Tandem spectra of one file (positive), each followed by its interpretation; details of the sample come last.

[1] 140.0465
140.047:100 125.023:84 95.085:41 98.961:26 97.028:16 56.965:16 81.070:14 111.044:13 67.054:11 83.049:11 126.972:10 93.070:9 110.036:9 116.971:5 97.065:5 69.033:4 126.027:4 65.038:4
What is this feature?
Neutral losses: CH2O to 110.036. Fragments with one fitting formula: 125.023 C6H5O3+, 111.044 C6H7O2+, 97.028 C5H5O2+, 83.049 C5H7O+, 67.054 C5H7+. Formula: undetermined. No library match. RT = 8.5 min

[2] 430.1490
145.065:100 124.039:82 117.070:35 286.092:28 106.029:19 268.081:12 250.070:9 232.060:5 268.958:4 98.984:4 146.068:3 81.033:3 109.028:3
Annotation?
Fragments with one fitting formula: 124.039 C6H6NO2+, 117.070 C9H9+. Tentative formulas, best first: C22H24NO8+ (89% of fragment height). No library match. RT = 8.8 min

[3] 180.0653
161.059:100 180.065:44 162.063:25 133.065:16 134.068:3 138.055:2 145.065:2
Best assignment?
Ion formula C9H10NO3+; adduct and structure open. Some main peaks are unassigned, so the spectrum may be mixed. RT = 8.8 min

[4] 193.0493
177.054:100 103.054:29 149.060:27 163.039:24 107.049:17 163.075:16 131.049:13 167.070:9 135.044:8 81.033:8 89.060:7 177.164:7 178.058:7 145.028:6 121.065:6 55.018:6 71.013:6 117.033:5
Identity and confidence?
Neutral losses: CH2O to 163.039, CO2 to 149.060, C3H2O3 to 107.049. Ion formula C10H9O4+; adduct and structure open. RT = 8.4 min

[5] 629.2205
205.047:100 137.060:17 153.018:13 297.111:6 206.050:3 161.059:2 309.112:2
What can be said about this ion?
Fragment formulas: 297.111 C18H17O4+, 205.047 C9H10NaO4+, 153.018 C7H5O4+, 137.060 C8H9O2+. C30H38NaO13+; most likely C30H38O13 as [M+Na]+. No structure assigned. Confidence 0.72. RT = 8.4 min

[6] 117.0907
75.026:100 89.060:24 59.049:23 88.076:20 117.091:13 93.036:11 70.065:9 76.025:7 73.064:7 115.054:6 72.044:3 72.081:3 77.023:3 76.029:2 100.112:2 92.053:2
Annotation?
Neutral losses: C2H4 to 89.060. Ion formula C6H13O2+; adduct and structure open. A better scan would help confirm this. Some main peaks are unassigned, so the spectrum may be mixed. RT = 8.7 min

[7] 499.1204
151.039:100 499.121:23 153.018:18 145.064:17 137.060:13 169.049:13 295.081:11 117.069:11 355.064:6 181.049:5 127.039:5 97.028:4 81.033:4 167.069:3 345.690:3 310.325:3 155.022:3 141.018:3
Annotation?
C23H24NaO11+; most likely C23H24O11 as [M+Na]+. No structure assigned. Another ion of the same compound would help confirm this. Confidence 0.82. RT = 8.6 min

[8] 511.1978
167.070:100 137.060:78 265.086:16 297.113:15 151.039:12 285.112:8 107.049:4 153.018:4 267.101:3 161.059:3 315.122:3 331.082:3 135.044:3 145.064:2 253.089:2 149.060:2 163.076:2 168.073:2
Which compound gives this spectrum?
C28H31O9+; most likely C28H30O9 as [M+H]+. No structure assigned. Confidence 0.73. RT = 8.8 min

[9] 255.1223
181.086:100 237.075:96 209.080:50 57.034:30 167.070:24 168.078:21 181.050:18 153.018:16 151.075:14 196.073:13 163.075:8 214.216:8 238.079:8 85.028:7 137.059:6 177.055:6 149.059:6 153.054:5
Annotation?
Neutral losses: C2H6O to 209.080. Ion formula probably C13H19O5+. Confidence 0.62. RT = 8.7 min

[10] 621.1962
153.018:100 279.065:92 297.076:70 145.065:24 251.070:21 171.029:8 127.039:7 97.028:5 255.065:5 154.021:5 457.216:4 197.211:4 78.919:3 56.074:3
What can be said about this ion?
Tentative formulas, best first: C33H33O12+ (83% of fragment height). If right, neutral C33H32O12, [M+H]+. Assuming C33H33O12+: peaks explained: 279.065 C17H11O4+, 153.018 C7H5O4+. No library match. RT = 8.8 min

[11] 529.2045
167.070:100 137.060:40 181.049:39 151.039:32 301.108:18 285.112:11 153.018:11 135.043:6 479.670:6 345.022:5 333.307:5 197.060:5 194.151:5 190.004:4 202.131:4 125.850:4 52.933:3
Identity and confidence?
Ion formula probably C28H33O10+. A better scan would help confirm this. Confidence 0.71. RT = 8.7 min

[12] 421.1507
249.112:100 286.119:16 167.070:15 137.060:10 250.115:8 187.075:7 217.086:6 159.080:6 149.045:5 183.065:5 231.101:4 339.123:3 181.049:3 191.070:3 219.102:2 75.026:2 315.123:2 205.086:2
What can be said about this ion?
Fragments with one fitting formula: 137.060 C8H9O2+. Tentative formulas, best first: C22H21N4O5+ (86% of fragment height). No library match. RT = 8.7 min

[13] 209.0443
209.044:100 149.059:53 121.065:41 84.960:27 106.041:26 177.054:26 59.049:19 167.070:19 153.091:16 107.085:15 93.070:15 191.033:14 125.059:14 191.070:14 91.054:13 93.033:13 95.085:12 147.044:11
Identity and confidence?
Neutral losses: H2O to 191.033. Assigned ions: 191.033 C10H7O4+, 125.059 C7H9O2+, 121.065 C8H9O+, 93.070 C7H9+. Ion formula C10H9O5+; adduct and structure open. RT = 8.6 min

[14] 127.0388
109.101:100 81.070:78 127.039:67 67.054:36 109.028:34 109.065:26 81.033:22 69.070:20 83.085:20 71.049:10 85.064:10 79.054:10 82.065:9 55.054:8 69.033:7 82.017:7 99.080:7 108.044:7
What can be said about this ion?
Neutral losses: H2O to 109.028, CH2O2 to 81.033. Fragments: 109.028 C6H5O2+, 81.033 C5H5O+. Ion formula probably C6H7O3+. May be an in-source fragment. Some main peaks are unassigned, so the spectrum may be mixed. RT = 8.4 min

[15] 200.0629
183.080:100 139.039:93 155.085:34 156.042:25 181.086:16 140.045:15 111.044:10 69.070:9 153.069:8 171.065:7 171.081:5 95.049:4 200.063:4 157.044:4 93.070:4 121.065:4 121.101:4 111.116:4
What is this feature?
Ion formula probably C9H11O5+. The selected precursor is its M+1 isotope peak. RT = 8.7 min

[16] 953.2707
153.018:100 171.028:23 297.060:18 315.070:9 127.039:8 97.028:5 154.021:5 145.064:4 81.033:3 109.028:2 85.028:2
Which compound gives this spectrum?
Ion formula probably C46H49O22+. Confidence 0.68. RT = 8.7 min

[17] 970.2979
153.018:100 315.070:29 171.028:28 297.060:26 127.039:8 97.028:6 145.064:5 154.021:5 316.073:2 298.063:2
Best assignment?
C46H52NO22+; most likely C23H24O11 as [2M+NH4]+. No structure assigned. Likely class: Benzene and substituted derivatives. Another ion of the same compound would help confirm this. Confidence 0.90. RT = 8.7 min

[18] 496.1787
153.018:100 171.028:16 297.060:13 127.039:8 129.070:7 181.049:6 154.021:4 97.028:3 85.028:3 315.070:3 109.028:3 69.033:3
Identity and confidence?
Peaks explained: 297.060 C13H13O8+, 171.028 C7H7O5+, 153.018 C7H5O4+, 127.039 C6H7O3+. Tentatively C=CCc1ccc(OC2OC(COC(=O)c3cc(O)c(O)c(O)c3)C(O)C(O)C2O)c(OC)c1 or a related isomer (C23H26O11, [M+NH4]+). Likely class: Organooxygen compounds. Confidence 0.52. RT = 8.4 min.
Structure candidates for C23H26O11 [M+NH4]+, most likely first: C=CCc1ccc(OC2OC(COC(=O)c3cc(O)c(O)c(O)c3)C(O)C(O)C2O)c(OC)c1: 0.31 | Lindleyin, CC(=O)CCc1ccc(OC2OC(COC(=O)c3cc(O)c(O)c(O)c3)C(O)C(O)C2O)cc1: 0.14 | other: 0.55

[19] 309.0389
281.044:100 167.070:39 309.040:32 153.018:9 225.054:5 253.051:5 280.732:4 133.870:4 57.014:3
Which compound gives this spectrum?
Neutral losses: CO to 281.044. Ion formula probably C17H9O6+. Confidence 0.69. RT = 8.5 min.
Structure candidates for C17H8O6 [M+H]+, most likely first: 5-(1,3-dioxoinden-4-yl)oxy-2-benzofuran-1,3-dione, O=C1OC(=O)c2cc(Oc3cccc4c3C(=O)CC4=O)ccc21: 0.10 | 5-(1,3-dioxoinden-5-yl)oxy-2-benzofuran-1,3-dione, O=C1CC(=O)c2cc(Oc3ccc4c(c3)C(=O)OC4=O)ccc21: 0.04 | other: 0.86

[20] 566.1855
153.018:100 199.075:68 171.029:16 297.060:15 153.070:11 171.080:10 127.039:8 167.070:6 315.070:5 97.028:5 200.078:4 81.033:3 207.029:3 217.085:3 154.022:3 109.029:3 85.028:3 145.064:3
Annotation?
Ion formula probably C26H32NO13+. Another ion of the same compound would help confirm this. Confidence 0.73. RT = 8.5 min

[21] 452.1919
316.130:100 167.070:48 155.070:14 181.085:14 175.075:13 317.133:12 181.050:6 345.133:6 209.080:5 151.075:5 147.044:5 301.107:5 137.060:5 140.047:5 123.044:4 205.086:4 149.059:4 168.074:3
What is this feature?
Fragments with one fitting formula: 155.070 C8H11O3+. Tentative formulas, best first: C22H30NO9+ (87% of fragment height). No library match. RT = 8.7 min

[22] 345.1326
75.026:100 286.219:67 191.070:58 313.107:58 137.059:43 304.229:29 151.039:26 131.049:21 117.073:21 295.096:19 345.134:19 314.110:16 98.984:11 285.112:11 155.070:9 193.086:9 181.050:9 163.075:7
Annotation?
Neutral losses: CH4O to 313.107, C2H4O2 to 285.112. Ion formula probably C19H21O6+. Another ion of the same compound would help confirm this. RT = 8.4 min

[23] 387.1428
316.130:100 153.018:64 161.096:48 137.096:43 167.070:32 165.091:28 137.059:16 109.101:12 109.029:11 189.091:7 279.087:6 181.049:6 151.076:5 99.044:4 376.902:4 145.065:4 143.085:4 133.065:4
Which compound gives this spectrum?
Fragments with one fitting formula: 167.070 C9H11O3+, 137.096 C9H13O+, 109.101 C8H13+, 109.029 C6H5O2+. Formula: undetermined. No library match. RT = 8.5 min

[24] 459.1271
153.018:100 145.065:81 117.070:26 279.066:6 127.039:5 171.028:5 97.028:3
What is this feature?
Tentatively O=C(OCC1OC(OC2CCC(=O)c3ccccc32)C(O)C(O)C1O)c1cc(O)c(O)c(O)c1 or a related isomer (C23H24O11, [M+H-H2O]+). Likely class: Benzene and substituted derivatives. Confidence 0.51. RT = 8.6 min.
Structure candidates for C23H24O11 [M+H-H2O]+, most likely first: O=C(OCC1OC(OC2CCC(=O)c3ccccc32)C(O)C(O)C1O)c1cc(O)c(O)c(O)c1: 0.10 | other: 0.90

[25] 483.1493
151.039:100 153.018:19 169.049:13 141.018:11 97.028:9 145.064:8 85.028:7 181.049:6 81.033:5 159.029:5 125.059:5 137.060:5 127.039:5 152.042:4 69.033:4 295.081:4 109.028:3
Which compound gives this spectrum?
Tentatively COc1cc(C(=O)OCC2OC(Oc3cc(OC)c(O)c(OC)c3)C(O)C(O)C2O)ccc1O or a related isomer (C22H26O12, [M+H]+). Likely class: Tannins. Confidence 0.52. RT = 8.6 min

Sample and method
The study covers: Aspergillaceae sp., Meruliaceae sp.
Instrument: Q Exactive Plus
Study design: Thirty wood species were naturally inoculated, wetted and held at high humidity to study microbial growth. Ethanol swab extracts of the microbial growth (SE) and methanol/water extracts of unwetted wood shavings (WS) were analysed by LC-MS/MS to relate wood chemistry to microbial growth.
Extract: 50/50 methanol/water
Material: unwetted wood shavings
Dataset: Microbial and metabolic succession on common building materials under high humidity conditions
